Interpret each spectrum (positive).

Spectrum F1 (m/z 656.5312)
mz 89.0604 intens 100
mz 133.0862 intens 62
mz 656.5319 intens 56 C34H74NO10+ (precursor)
mz 639.5060 intens 31 C34H71O10+ (NH3 lost)
mz 177.1122 intens 23
mz 71.0864 intens 21 C5H11+
mz 57.0709 intens 20 C4H9+
mz 85.1018 intens 15 C6H13+
mz 117.0914 intens 10 C6H13O2+
mz 313.3103 intens 9
mz 415.2528 intens 7
mz 221.1391 intens 6
mz 87.0449 intens 6 C4H7O2+
mz 73.0657 intens 6 C4H9O+
Call: Tentatively CCCCCCCCCCCCCCCCOCCOCCOCCOCCOCCOCCOCCOCCOCCO or a related isomer (C34H70O10, [M+NH4]+). Class: Organooxygen compounds. (p = 0.64). tR 11.7 min.
Chance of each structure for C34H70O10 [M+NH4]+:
  CCCCCCCCCCCCCCCCOCCOCCOCCOCCOCCOCCOCCOCCOCCO, p=64%
  other, p=36%

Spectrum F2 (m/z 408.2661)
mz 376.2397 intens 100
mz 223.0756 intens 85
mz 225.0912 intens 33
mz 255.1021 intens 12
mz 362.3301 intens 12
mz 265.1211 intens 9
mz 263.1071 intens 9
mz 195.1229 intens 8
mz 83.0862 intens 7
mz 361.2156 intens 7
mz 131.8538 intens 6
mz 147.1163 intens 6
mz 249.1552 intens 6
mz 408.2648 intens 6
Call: By mass alone: 83.0862 C6H11+. Tentative formulas, best first: C25H34N3O2+ (score 0.09, explains 60%). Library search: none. tR 11.7 min.

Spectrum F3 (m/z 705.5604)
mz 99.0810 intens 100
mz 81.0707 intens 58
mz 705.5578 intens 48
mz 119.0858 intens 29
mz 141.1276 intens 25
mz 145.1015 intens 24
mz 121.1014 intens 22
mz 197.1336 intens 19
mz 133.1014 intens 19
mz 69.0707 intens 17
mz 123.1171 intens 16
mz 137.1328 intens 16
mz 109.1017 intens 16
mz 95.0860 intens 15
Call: Tentative formulas, best first: C50H73O2+ (score 0.59, explains 80%). The first would be C50H72O2 as [M+H]+. Assuming C50H73O2+: fragment formulas: 197.1336 C15H17+, 145.1015 C11H13+, 141.1276 C9H17O+, 137.1328 C10H17+, 133.1014 C10H13+, 123.1171 C9H15+, 121.1014 C9H13+, 119.0858 C9H11+, 109.1017 C8H13+, 99.0810 C6H11O+, 95.0860 C7H11+, 81.0707 C6H9+, 69.0707 C5H9+. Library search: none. tR 11.8 min.

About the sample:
Source: Halapricum desulfurican
Acquired on: Q Exactive
Study design: Intact polar lipids of haloarchaea isolated from hypersaline lakes were profiled by LC-MS/MS. Each species or strain was run once, so the design compares organisms without replicates.
This injection: strain: HSR12-1; material: archaeal cells, intact polar lipids
Title: Lipidome of archaea From Hypersaline Lakes1
MassIVE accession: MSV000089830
